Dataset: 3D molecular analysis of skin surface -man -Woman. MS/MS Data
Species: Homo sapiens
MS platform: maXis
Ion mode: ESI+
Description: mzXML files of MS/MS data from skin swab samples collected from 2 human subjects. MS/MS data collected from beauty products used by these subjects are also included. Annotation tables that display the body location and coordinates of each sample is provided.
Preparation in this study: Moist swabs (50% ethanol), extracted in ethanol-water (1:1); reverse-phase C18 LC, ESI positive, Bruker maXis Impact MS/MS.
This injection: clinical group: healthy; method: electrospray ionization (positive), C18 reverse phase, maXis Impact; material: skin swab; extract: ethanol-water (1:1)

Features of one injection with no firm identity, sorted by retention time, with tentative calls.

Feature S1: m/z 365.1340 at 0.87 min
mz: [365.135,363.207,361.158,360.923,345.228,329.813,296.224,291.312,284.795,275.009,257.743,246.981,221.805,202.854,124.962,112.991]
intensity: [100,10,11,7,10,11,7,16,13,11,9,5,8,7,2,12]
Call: The ion is C20H22NaO5+. Another ion of the same compound would help confirm this.

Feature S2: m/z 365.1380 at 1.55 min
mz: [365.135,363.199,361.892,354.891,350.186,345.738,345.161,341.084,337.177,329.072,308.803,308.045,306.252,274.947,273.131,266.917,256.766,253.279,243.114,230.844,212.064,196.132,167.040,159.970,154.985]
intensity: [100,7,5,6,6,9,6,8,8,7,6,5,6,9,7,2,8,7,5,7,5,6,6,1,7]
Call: Ion formula probably C20H22NaO5+. Another ion of the same compound would help confirm this.

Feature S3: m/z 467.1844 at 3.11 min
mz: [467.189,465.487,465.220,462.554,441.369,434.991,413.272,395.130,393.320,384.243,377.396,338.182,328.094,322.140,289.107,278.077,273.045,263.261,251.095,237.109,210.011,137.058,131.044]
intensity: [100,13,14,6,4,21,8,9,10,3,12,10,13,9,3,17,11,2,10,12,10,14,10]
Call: Ion formula probably C21H32NaO10+. Another ion of the same compound would help confirm this.

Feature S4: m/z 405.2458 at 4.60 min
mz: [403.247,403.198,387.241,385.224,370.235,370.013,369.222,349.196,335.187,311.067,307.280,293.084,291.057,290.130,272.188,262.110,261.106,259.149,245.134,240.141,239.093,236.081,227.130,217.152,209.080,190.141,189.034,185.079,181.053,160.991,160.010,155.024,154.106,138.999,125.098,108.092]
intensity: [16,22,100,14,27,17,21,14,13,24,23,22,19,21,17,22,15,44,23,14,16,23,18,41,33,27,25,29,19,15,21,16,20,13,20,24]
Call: Ion formula probably C20H37O8+. A better scan would help confirm this. Some main peaks are unassigned, so the spectrum may be mixed.

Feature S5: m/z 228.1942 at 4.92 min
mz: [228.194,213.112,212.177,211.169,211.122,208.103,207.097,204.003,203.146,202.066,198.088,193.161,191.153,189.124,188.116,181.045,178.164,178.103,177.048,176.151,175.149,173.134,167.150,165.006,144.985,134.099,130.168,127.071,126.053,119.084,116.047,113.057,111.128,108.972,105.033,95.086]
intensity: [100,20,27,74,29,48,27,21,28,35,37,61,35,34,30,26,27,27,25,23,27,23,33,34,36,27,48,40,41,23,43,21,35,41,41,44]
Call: Ion formula probably C13H26NO2+. A better scan would help confirm this. Some main peaks are unassigned, so the spectrum may be mixed.

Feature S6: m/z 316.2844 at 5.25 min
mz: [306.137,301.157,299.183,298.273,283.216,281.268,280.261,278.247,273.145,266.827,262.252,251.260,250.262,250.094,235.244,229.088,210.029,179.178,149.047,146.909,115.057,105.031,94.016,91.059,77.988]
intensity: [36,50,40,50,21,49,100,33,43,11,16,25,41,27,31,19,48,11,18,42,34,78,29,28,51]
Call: Ion formula probably C18H38NO3+. Some main peaks are unassigned, so the spectrum may be mixed.

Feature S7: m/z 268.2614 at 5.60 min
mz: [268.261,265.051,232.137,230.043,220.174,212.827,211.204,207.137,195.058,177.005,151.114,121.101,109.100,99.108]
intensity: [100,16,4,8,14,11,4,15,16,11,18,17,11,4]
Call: Ion formula probably C17H34NO+. A better scan would help confirm this.

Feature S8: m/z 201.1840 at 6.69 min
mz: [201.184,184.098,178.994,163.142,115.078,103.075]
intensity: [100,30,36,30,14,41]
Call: Ion formula probably C12H25O2+.
